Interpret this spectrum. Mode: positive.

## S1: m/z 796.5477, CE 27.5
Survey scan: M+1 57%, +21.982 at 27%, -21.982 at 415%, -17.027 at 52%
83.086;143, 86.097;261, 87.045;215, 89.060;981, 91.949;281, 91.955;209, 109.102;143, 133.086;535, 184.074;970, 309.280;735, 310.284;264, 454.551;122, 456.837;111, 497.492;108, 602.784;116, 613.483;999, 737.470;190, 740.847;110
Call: A weak lead: PC 36:5;O, C44H78NO9P, [M+H]+. This scan alone may not settle the call. Eluted at 6.3 min.
Fragment ions: 83.086 C6H11+; 86.097 C5H12N+; 87.045 C4H7O2+; 109.102 C8H13+; 184.074 C5H15NO4P+; 309.280 C20H37O2+; 497.492 C32H65O3+

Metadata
Organism: Mus musculus
Instrument: Thermo Q Exactive Orbitrap
Run details: treatment: vehicle; material: blood plasma; medium: linoleic acid-enriched diet; sample source: Plasma; diet: LA; chromatography: Reversed phase; Thermo Acclaim C30 (150 x 2.1mm,3um)
Study: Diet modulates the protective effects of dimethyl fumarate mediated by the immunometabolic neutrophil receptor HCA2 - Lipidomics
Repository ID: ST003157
